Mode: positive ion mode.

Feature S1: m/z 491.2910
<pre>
119.1187, 96 [C5H15N2O+]
159.0691, 105
162.0590, 97
201.1166, 88
246.1480, 1000 [C15H20NO2+]
246.1896, 88
247.1502, 318
247.1807, 121 [C15H23N2O+]
259.2076, 99 [C18H27O+]
285.0872, 99 [C15H13N2O4+]
296.2331, 90
308.0462, 91
322.1742, 93
327.2211, 96
328.0955, 103
356.9919, 91
359.0945, 99
447.1347, 81
</pre>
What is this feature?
Best ion formula, uncertain: C30H39N2O4+. This ion alone may not settle the call. It comes off at 306 s.

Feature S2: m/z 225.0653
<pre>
74.9344, 176
98.9798, 155
102.0307, 139
121.0290, 132 [C7H5O2+ loss of C6H4N2]
128.0471, 125
130.0388, 113
130.9653, 129
144.0503, 148
152.0468, 263
171.0552, 92 [C10H7N2O+ loss of C3H2O]
179.0611, 1000 [C12H7N2+ loss of CH2O2]
180.0685, 148
181.0934, 102
183.0649, 111
191.0014, 166
197.0714, 210 [C12H9N2O+ loss of CO]
207.0545, 247 [C13H7N2O+ loss of H2O]
209.0013, 102
</pre>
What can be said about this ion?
Tentatively phenazine-1-carboxylic acid, O=C(O)c1cccc2nc3ccccc3nc12 or a related isomer (C13H8N2O2, [M+H]+). It comes off at 315 s.
Structure candidates for C13H8N2O2 [M+H]+, most likely first: 0.44 phenazine-1-carboxylic acid, O=C(O)c1cccc2nc3ccccc3nc12; 0.56 none of these

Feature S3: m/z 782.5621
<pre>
109.1025, 117 [C8H13+]
127.1466, 55
130.0704, 62
146.9810, 146 [C2H5NaO4P+]
184.0736, 1000
185.0754, 84
313.2734, 82 [C19H37O3+]
335.1067, 54
406.3326, 55
448.2952, 64 [C24H44NNaO3P+]
497.3072, 59
517.5369, 60 [C36H69O+]
599.4944, 73
723.4949, 100 [C39H73NaO8P+ loss of C3H9N]
752.4233, 66
779.4978, 98
780.5148, 65
782.5681, 143 [C42H82NNaO8P+ precursor]
</pre>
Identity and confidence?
Best ion formula, uncertain: C42H82NNaO8P+. A better scan would help confirm this. It comes off at 495 s.

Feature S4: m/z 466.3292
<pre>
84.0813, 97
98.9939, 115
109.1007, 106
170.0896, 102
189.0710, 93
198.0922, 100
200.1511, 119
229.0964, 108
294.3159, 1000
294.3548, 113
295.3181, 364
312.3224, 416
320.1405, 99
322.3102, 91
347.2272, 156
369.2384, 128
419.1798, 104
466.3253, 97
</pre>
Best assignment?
A weak lead: LPE O-18:1, C23H48NO6P, [M+H]+. It comes off at 457 s.

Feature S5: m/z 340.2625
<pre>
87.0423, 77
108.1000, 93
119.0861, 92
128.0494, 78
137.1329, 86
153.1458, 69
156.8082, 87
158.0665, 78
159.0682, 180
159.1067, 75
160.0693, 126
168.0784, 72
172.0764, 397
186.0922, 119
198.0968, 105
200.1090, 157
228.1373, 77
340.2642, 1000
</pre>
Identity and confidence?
Best ion formula, uncertain: C23H34NO+. It comes off at 453 s.

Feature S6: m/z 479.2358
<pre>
97.0257, 139 [C3H6NaO2+]
123.1165, 471 [C9H15+]
141.0163, 837 [C4H6NaO4+]
142.1243, 147
222.8837, 139
246.1544, 216
263.1239, 1000
264.1238, 280 [C14H18NO4+]
264.2889, 139
265.1062, 186
310.1272, 588
385.2327, 674
386.2357, 157
387.2095, 184
423.3025, 163
432.2349, 274
433.2340, 173 [C21H34N2NaO6+ loss of CH2O2]
479.2351, 167 [C22H36N2NaO8+ precursor]
</pre>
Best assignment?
C22H36N2NaO8+; most likely C22H36N2O8 as [M+Na]+. No structure assigned. A better scan would help confirm this. It comes off at 463 s.

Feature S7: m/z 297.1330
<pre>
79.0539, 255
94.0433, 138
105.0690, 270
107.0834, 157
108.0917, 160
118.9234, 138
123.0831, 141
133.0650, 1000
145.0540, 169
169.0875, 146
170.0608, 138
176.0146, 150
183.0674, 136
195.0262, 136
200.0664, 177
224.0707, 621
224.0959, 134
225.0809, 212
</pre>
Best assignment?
Best ion formula, uncertain: C15H21O6+. Much of the strong signal is not assigned to this ion. It comes off at 348 s.

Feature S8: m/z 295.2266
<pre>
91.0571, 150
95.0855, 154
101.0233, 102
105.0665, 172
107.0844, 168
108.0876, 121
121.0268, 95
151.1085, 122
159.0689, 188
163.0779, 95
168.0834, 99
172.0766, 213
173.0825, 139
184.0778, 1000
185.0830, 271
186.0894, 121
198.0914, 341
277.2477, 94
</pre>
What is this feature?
Best ion formula, uncertain: C18H31O3+. The call may need more than this one scan. Much of the strong signal is not assigned to this ion. It comes off at 428 s.

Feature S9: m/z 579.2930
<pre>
128.9553, 49
133.0634, 51 [C7H10NaO+]
134.0682, 50
149.0458, 56 [C5H9O5+]
176.0385, 67
192.0260, 57
194.0809, 57
225.0582, 64
225.1238, 48 [C14H18NaO+]
245.0804, 47
273.0629, 49 [C11H13O8+]
301.1411, 1000
302.1424, 252
303.1476, 142
343.8015, 51
428.3206, 48
564.3141, 58
576.3101, 48
</pre>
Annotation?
Best ion formula, uncertain: C32H44NaO8+. A better scan would help confirm this. It comes off at 440 s.

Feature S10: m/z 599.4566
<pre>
98.9856, 106
112.0519, 83
113.0029, 96
123.1132, 90
173.0288, 86
240.1973, 92 [C14H26NO2+]
271.9867, 90
288.1917, 121
298.2194, 217
300.0738, 89
300.2327, 1000 [C20H30NO+]
301.2356, 170
302.2368, 134
305.2091, 92
316.2556, 93
341.3049, 402
378.9301, 113
581.2595, 89
</pre>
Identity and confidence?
Best ion formula, uncertain: C40H59N2O2+. A better scan would help confirm this. It comes off at 423 s.

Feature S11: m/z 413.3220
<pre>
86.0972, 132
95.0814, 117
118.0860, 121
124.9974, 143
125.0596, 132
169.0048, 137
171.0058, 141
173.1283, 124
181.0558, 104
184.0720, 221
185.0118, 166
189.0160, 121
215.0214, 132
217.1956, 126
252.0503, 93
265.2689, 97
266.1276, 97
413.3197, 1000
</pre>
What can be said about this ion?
Low-mass fragments fit 118.0860 C5H12NO2+, 86.0972 C5H12N+. It comes off at 507 s.

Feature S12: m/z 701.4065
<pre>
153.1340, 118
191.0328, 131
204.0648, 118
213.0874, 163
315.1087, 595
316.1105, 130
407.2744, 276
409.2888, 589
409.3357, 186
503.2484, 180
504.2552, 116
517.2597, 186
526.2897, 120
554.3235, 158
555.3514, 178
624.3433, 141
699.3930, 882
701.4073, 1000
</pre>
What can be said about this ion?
Losses from the precursor: C6H10O4 to 555.3514. Ranked ion formulas (unconfirmed): C42H52F3N4O2+, score 0.29; C41H54FN4O5+, score 0.26. It comes off at 441 s.

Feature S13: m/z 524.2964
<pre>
83.0499, 90 [C5H7O+]
93.0685, 97
95.0876, 87
98.9817, 80
107.0896, 91
111.1187, 86
135.1163, 131 [C10H15+]
151.0082, 91
163.1489, 98 [C12H19+]
187.8072, 82
258.1971, 83
266.9811, 97
270.1769, 90
283.2742, 88
339.2909, 1000 [C21H39O3+ loss of C3H8NO6P]
340.2918, 105
341.2918, 114
352.2823, 84 [C21H38NO3+ loss of C3H9O6P]
</pre>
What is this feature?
C24H47NO9P+; most likely C24H46NO9P as [M+H]+. No structure assigned. It comes off at 397 s.

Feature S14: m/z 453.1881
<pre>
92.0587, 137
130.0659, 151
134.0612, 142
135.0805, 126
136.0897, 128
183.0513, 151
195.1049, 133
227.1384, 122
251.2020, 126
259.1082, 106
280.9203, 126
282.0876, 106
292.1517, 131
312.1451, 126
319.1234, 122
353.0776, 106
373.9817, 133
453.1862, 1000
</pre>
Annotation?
Best ion formula, uncertain: C24H30NaO7+. A better scan would help confirm this. It comes off at 348 s.

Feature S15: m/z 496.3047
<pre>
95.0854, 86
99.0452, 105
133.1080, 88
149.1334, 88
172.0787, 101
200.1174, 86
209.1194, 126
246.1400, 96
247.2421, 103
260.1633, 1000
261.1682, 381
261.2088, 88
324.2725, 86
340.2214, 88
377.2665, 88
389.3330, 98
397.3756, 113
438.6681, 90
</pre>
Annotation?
Low-mass fragments fit 149.1334 C11H17+, 99.0452 C5H7O2+, 95.0854 C7H11+. It comes off at 480 s.

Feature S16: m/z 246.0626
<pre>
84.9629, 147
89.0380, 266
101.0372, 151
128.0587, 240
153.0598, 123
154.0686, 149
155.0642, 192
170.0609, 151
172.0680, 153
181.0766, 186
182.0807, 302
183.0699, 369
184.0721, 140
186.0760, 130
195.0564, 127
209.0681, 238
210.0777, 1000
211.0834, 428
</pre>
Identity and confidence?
Ion formula C13H9N3NaO+; adduct and structure open. This ion alone may not settle the call. Much of the strong signal is not assigned to this ion. It comes off at 260 s.

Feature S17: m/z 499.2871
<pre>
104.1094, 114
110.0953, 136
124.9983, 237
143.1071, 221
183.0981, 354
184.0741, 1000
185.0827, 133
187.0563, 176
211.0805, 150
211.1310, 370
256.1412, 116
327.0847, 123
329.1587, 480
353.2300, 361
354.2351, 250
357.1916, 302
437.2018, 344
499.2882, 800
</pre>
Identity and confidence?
Losses from the precursor: C6H10O4 to 353.2300. It comes off at 401 s.

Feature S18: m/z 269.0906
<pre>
81.0691, 120
110.0723, 105
115.0364, 107
149.0215, 146
156.0664, 172
160.0986, 105
161.0735, 103
162.0842, 122
170.0141, 123
174.0527, 95
177.0103, 125
184.0643, 176
195.1456, 97
197.0720, 103 [C12H9N2O+ loss of C3H4O2]
211.0552, 112
212.0579, 1000
220.9970, 99
227.0831, 144 [C13H11N2O2+ loss of C2H2O]
</pre>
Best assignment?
C15H13N2O3+; most likely C15H12N2O3 as [M+H]+. No structure assigned. A better scan would help confirm this. It comes off at 179 s.

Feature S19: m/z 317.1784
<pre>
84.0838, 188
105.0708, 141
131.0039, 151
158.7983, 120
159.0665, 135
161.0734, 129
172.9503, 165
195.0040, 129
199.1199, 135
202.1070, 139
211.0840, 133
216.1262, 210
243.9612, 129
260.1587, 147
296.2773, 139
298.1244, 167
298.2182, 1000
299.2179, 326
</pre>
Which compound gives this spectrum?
Low-mass fragments fit 105.0708 C8H9+. It comes off at 360 s.

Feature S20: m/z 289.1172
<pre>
112.1003, 65
127.0525, 67
131.0516, 65
155.0678, 109
158.0620, 65
159.0514, 74
174.0552, 428 [C10H8NO2+ loss of C5H9NO2]
182.0639, 76
186.0545, 65 [C11H8NO2+ loss of C4H9NO2]
188.0702, 369 [C11H10NO2+ loss of C4H7NO2]
189.0723, 117
198.0609, 76
200.0708, 1000 [C12H10NO2+ loss of C3H7NO2]
200.1130, 85
201.0717, 218
202.0768, 83
226.0867, 89 [C14H12NO2+ loss of CH5NO2]
243.1156, 87
</pre>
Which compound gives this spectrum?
Best ion formula, uncertain: C15H17N2O4+. It comes off at 192 s.

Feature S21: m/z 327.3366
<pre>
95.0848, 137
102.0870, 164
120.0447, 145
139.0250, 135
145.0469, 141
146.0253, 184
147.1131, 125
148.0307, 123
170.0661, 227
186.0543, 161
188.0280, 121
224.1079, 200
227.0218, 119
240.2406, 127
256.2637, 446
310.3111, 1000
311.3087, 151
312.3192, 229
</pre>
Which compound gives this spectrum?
C20H43N2O+; most likely C20H42N2O as [M+H]+. No structure assigned. Much of the strong signal is not assigned to this ion. It comes off at 405 s.

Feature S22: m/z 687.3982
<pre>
146.0852, 95
158.0877, 95
162.0547, 102
169.0446, 105
229.1080, 111 [C11H17O5+]
229.1411, 96 [C10H22NaO4+]
263.0747, 99
303.0182, 124
315.1025, 243
357.1795, 169
365.1504, 95
395.2769, 571
396.2833, 95
503.2435, 185 [C22H40NaO11+ loss of C11H20O2]
504.2333, 153
517.2753, 160
541.3365, 174
687.3919, 1000 [C33H60NaO13+ precursor]
</pre>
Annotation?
Best ion formula, uncertain: C33H60NaO13+. A better scan would help confirm this. It comes off at 432 s.

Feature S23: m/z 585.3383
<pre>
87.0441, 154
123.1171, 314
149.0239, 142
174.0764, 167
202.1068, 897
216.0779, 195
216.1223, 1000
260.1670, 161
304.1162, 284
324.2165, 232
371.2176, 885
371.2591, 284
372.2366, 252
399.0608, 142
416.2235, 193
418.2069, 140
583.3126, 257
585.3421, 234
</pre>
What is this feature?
Low-mass fragments fit 123.1171 C9H15+, 87.0441 C4H7O2+. It comes off at 332 s.

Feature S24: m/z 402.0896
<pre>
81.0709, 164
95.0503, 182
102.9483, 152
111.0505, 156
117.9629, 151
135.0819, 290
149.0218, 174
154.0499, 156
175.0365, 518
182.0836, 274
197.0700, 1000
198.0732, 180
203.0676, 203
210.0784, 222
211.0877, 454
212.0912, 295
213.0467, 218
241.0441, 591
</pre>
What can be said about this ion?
Low-mass fragments fit 95.0503 C6H7O+, 81.0709 C6H9+. It comes off at 243 s.

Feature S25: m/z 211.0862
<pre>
117.0364, 49
118.0627, 55
132.0663, 58
160.9171, 48
166.0690, 97
168.0688, 1000
169.0704, 114
172.0656, 48
181.0746, 115 [C12H9N2+ loss of CH2O]
182.0847, 73
183.0912, 172 [C12H11N2+ loss of CO]
184.0955, 50
196.0651, 192
197.0672, 85
198.0779, 55
211.0877, 185 [C13H11N2O+ precursor]
</pre>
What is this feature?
C13H11N2O+; most likely C13H10N2O as [M+H]+. No structure assigned. A better scan would help confirm this. It comes off at 51 s.
Structure candidates, most likely first: 0.35 Pyocyanin, C[n+]1c2ccccc2nc2c([O-])cccc21 as [M+H]+; 0.03 C[n+]1c2ccccc2nc2cc(O)ccc21 as [M]+; 0.62 none of these

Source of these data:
Study organism: Homo sapiens
Acquired on: maXis
Preparation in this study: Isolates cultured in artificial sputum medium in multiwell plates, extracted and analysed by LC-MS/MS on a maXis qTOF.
Material: culture
Medium: artificial sputum medium
Project: CF Strains ASM Media
